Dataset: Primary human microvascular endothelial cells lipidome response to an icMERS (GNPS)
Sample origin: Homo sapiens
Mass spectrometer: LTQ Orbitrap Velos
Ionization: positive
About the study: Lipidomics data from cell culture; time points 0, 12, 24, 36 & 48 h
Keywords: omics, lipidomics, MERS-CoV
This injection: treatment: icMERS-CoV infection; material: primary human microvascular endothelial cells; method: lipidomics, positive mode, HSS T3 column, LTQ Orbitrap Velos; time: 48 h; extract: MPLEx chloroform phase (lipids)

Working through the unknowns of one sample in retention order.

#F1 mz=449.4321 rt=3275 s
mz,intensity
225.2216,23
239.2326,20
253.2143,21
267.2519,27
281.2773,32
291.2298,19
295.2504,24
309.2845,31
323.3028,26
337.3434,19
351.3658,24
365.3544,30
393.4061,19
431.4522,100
Tentative composition C30H57O2+. A better scan would help confirm this. Much of the strong signal is not assigned to this ion.

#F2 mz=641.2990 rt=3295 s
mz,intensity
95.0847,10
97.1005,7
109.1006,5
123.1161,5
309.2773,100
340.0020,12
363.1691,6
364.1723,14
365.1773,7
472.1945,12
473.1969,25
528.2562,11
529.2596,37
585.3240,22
Fragments with one fitting formula: 109.1006 C8H13+, 97.1005 C7H13+, 95.0847 C7H11+. No formula scored well. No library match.

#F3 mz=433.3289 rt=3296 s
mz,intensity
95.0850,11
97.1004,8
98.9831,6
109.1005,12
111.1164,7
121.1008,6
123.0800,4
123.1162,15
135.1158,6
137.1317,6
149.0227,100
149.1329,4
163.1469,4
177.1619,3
Ion C27H45O4+, likely [M+H]+ of C27H44O4; structure open. Class: Benzene and substituted derivatives.
Peak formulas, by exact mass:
m/z 95.0850 C7H11+
m/z 97.1004 C7H13+
m/z 109.1005 C8H13+
m/z 111.1164 C8H15+
m/z 121.1008 C9H13+
m/z 123.1162 C9H15+
m/z 135.1158 C10H15+
m/z 137.1317 C10H17+
m/z 149.0227 C8H5O3+
m/z 163.1469 C12H19+

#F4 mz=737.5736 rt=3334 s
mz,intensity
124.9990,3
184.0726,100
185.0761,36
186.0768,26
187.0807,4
Tentative composition C39H82N2O8P+. A better scan would help confirm this.
Peak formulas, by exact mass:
m/z 184.0726 C5H15NO4P+

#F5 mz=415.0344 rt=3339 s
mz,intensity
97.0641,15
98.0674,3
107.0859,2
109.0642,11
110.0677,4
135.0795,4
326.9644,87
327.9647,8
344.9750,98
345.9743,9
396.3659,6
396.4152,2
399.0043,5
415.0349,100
Reads as inorganic or metal-containing ion.

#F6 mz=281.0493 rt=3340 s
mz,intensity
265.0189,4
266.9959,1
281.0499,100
Tentative composition C13H14ClN2OS+. A better scan would help confirm this.
Peak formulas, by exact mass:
m/z 265.0189 C12H10ClN2OS+
m/z 281.0499 precursor

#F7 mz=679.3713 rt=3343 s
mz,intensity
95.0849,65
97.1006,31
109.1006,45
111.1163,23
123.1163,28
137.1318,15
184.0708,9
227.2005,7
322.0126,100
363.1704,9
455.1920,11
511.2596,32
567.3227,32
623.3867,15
Fragments with one fitting formula: 137.1318 C10H17+, 123.1163 C9H15+, 111.1163 C8H15+, 109.1006 C8H13+, 97.1006 C7H13+, 95.0849 C7H11+. No formula scored well. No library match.

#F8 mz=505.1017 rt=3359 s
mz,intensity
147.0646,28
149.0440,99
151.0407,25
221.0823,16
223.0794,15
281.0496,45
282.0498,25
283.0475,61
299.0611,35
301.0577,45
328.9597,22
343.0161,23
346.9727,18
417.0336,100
Fragments with one fitting formula: 147.0646 C6H11O4+. No formula scored well. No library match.

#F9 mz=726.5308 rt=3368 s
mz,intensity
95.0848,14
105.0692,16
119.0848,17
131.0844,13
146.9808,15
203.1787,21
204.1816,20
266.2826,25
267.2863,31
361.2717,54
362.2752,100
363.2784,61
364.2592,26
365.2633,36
Tentative composition C41H75NO7P+. The selected precursor is its M+2 isotope peak.

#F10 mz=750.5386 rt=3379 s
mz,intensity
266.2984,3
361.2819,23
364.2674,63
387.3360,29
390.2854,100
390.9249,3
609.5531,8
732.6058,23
Ion formula C43H77NO7P+; adduct and structure open. A better scan would help confirm this.

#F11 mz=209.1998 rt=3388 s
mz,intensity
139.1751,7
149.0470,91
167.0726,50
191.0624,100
Ion formula C13H25N2+; adduct and structure open. A better scan would help confirm this. Much of the strong signal is not assigned to this ion.

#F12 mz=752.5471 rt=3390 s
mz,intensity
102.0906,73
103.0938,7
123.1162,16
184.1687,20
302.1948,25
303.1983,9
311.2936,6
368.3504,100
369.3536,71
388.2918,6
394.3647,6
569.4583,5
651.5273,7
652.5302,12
Fragments with one fitting formula: 123.1162 C9H15+, 102.0906 C5H12NO+. No formula scored well. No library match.

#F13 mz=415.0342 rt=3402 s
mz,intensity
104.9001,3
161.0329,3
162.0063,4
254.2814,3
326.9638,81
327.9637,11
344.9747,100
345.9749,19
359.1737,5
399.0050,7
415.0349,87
Reads as inorganic or metal-containing ion.

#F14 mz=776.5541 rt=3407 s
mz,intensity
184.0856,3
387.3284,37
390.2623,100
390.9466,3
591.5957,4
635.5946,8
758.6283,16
Likely the lipid PE 40:5 (C45H80NO8P, [M+H-H2O]+).
Peak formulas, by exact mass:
m/z 390.2623 C23H36NO4+

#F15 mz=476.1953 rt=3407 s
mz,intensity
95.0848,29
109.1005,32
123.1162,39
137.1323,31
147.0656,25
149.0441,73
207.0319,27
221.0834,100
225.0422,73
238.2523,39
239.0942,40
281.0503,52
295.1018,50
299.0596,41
Fragments with one fitting formula: 147.0656 C7H7N4+, 137.1323 C10H17+, 123.1162 C9H15+, 109.1005 C8H13+, 95.0848 C7H11+. No formula scored well. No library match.

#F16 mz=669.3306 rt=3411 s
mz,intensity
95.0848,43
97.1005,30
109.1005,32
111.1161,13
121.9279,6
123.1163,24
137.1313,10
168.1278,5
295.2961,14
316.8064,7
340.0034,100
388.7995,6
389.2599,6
Fragments with one fitting formula: 137.1313 C10H17+, 123.1163 C9H15+, 111.1161 C8H15+, 109.1005 C8H13+, 97.1005 C7H13+, 95.0848 C7H11+. No formula scored well. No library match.

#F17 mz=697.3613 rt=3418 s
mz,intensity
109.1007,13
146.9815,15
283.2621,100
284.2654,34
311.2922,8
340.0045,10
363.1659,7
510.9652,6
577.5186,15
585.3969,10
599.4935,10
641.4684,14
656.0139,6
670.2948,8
Fragments with one fitting formula: 109.1007 C8H13+. No formula scored well. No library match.

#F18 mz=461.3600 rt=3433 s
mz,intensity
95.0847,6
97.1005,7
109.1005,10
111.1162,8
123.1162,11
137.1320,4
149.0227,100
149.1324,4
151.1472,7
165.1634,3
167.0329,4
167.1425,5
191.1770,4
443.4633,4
Ion C29H49O4+, likely [M+H]+ of C29H48O4; structure open. Class: Benzene and substituted derivatives.
Ranked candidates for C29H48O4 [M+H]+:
1-O-decyl 2-O-undecyl benzene-1,2-dicarboxylate, CCCCCCCCCCCOC(=O)c1ccccc1C(=O)OCCCCCCCCCC (19%)
2-henicosoxycarbonylbenzoic acid, CCCCCCCCCCCCCCCCCCCCCOC(=O)c1ccccc1C(=O)O (7%)
1-O-decyl 2-O-(9-methyldecyl) benzene-1,2-dicarboxylate, CCCCCCCCCCOC(=O)c1ccccc1C(=O)OCCCCCCCCC(C)C (3%)
something else (71%)
Peak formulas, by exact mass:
m/z 95.0847 C7H11+
m/z 97.1005 C7H13+
m/z 109.1005 C8H13+
m/z 111.1162 C8H15+
m/z 123.1162 C9H15+
m/z 137.1320 C10H17+
m/z 149.0227 C8H5O3+
m/z 149.1324 C11H17+
m/z 151.1472 C11H19+
m/z 167.1425 C11H19O+

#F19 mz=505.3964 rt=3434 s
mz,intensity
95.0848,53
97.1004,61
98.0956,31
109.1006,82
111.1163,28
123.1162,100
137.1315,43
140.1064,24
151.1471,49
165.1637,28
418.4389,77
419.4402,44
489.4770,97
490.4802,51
Fragments with one fitting formula: 151.1471 C11H19+, 140.1064 C8H14NO+, 137.1315 C10H17+, 123.1162 C9H15+, 111.1163 C8H15+, 109.1006 C8H13+, 98.0956 C6H12N+, 97.1004 C7H13+, 95.0848 C7H11+. No formula scored well. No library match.

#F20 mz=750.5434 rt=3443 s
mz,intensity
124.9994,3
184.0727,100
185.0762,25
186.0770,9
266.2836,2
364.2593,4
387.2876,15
Tentative composition C43H77NO7P+. Class: Glycerophospholipids.
Peak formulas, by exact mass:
m/z 184.0727 C5H15NO4P+
m/z 387.2876 C25H39O3+

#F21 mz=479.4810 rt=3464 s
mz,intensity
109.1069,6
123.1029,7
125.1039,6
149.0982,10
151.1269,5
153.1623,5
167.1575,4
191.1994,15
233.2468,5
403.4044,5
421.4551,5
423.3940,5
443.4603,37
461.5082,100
Tentative composition C32H63O2+. A better scan would help confirm this. Much of the strong signal is not assigned to this ion.

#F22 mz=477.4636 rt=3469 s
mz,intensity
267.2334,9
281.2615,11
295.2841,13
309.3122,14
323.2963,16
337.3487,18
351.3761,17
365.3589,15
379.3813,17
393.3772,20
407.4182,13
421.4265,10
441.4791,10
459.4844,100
Ion formula C32H61O2+; adduct and structure open. A better scan would help confirm this. Much of the strong signal is not assigned to this ion.

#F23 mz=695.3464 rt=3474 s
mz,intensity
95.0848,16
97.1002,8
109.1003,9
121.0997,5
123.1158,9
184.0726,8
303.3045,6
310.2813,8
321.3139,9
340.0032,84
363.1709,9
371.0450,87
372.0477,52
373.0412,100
Fragments with one fitting formula: 123.1158 C9H15+, 109.1003 C8H13+, 97.1002 C7H13+, 95.0848 C7H11+. No formula scored well. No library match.

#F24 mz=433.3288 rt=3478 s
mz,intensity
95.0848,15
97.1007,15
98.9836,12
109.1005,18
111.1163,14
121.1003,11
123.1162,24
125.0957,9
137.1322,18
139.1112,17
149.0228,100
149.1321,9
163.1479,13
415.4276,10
Ion C27H45O4+, likely [M+H]+ of C27H44O4; structure open. Class: Benzene and substituted derivatives.
Peak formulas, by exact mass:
m/z 95.0848 C7H11+
m/z 97.1007 C7H13+
m/z 109.1005 C8H13+
m/z 111.1163 C8H15+
m/z 121.1003 C9H13+
m/z 123.1162 C9H15+
m/z 125.0957 C8H13O+
m/z 137.1322 C10H17+
m/z 139.1112 C9H15O+
m/z 149.0228 C8H5O3+
m/z 149.1321 C11H17+
m/z 163.1479 C12H19+

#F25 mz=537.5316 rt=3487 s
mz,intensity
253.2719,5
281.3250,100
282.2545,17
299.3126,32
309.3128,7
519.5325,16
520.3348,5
Ion formula C34H69N2O2+; adduct and structure open. A better scan would help confirm this. Much of the strong signal is not assigned to this ion.

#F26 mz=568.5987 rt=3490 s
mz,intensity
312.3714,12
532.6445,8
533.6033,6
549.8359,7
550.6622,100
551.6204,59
Tentative composition C37H78NO2+. A better scan would help confirm this.

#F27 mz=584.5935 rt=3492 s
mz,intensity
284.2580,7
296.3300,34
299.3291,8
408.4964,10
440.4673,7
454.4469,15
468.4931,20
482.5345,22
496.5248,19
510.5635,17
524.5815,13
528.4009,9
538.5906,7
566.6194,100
Tentative composition C37H78NO3+.

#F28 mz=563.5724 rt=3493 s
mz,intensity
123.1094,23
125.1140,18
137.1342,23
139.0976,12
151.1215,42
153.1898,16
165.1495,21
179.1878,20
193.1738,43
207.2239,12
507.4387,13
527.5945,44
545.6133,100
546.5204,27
Ion formula C38H75O2+; adduct and structure open. A better scan would help confirm this. Much of the strong signal is not assigned to this ion.

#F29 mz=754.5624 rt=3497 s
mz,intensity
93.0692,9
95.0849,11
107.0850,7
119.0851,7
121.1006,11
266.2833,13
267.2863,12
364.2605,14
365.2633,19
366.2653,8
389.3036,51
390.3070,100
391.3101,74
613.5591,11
Fragments with one fitting formula: 121.1006 C9H13+, 119.0851 C9H11+, 107.0850 C8H11+, 95.0849 C7H11+, 93.0692 C7H9+. No formula scored well. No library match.
